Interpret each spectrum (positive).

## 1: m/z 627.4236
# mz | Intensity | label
81.070 | 999 | C6H9+
71.050 | 839 | C4H7O+
79.055 | 785 | C6H7+
91.055 | 671 | C7H7+
275.200 | 664 | C18H27O2+
67.055 | 538 | C5H7+
105.070 | 469 | C8H9+
93.070 | 381 | C7H9+
95.050 | 320 | C6H7O+
95.086 | 309 | C7H11+
Call: Ion formula probably C38H59O7+. Another ion of the same compound would help confirm this. (p = 0.73). tR 15.6 min.

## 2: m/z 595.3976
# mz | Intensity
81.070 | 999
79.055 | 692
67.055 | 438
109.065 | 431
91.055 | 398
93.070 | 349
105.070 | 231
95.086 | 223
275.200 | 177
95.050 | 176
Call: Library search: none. Formula candidates: C37H55O6+ (score 0.77, explains 100%). Under C37H55O6+: fragments: 275.200 C18H27O2+, 109.065 C7H9O+, 105.070 C8H9+, 95.086 C7H11+, 95.050 C6H7O+, 93.070 C7H9+, 91.055 C7H7+, 81.070 C6H9+, 79.055 C6H7+, 67.055 C5H7+. tR 15.6 min.

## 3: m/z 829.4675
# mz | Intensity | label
829.470 | 999 | precursor
537.267 | 573 | C26H42NaO10+
533.272 | 385 | C27H42NaO9+
184.073 | 117 | C9H12O4+•
81.070 | 104 | C6H9+
91.055 | 104 | C7H7+
79.055 | 102 | C6H7+
505.240 | 96 | 
319.188 | 90 | C17H28NaO4+
67.055 | 72 | C5H7+
Call: Ion formula probably C44H70NaO13+. Another ion of the same compound would help confirm this. (p = 0.59). tR 15.6 min.

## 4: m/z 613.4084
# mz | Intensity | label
81.070 | 999 | C6H9+
79.055 | 700 | C6H7+
67.055 | 593 | C5H7+
91.055 | 468 | C7H7+
93.070 | 411 | C7H9+
95.086 | 353 | C7H11+
105.070 | 339 | C8H9+
109.065 | 311 | C7H9O+
55.055 | 276 | C4H7+
275.200 | 274 | C18H27O2+
Call: Ion formula probably C37H57O7+. Another ion of the same compound would help confirm this. (p = 0.65). tR 15.7 min.

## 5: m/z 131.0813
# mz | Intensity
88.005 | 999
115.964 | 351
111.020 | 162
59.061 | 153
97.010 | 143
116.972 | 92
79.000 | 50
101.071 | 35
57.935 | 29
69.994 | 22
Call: Ion formula probably C5H11N2O2+. Another ion of the same compound would help confirm this. Much of the strong signal is not assigned to this ion. tR 15.7 min.

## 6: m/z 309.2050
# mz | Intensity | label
137.060 | 999 | C8H9O2+ loss of C10H20O2
81.070 | 564 | C6H9+
277.180 | 208 | C17H25O3+ loss of CH4O
79.055 | 138 | C6H7+
55.018 | 128 | C3H3O+
109.065 | 127 | C7H9O+
67.055 | 118 | C5H7+
111.044 | 107 | C6H7O2+ loss of C12H22O2
231.174 | 96 | 
95.086 | 91 | C7H11+
Call: Likely formula C18H28O4 ([M+H]+, ion C18H29O4+). (p = 0.79). tR 15.7 min.

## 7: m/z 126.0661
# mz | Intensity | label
68.050 | 999 | C4H6N+ loss of CH2N2O
59.061 | 730 | C2H7N2+ loss of C3HNO
85.077 | 319 | 
109.076 | 317 | 
126.066 | 171 | precursor
82.066 | 163 | 
84.081 | 151 | 
86.084 | 140 | 
70.066 | 135 | C4H8N+ loss of CN2O
83.061 | 134 | C4H7N2+ loss of HNCO
Call: Likely formula C5H7N3O ([M+H]+, ion C5H8N3O+). (p = 0.78). tR 15.7 min.

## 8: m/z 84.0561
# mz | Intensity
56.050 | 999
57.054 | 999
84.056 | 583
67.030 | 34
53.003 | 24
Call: Likely formula C3H5N3 ([M+H]+, ion C3H6N3+). tR 15.7 min.

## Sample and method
Organism or sample type: Arabidopsis thaliana
Acquired on: Q Exactive
Sample metadata: time: 6 h after wounding; material: leaves; method: C18 reverse phase, positive ESI, Q Exactive; extract: methanol-water (1:1); treatment: wounding; setting: ambient light; genotype: wild type (Col)
Title: Athaliana WT mutant 0-6h positive mode
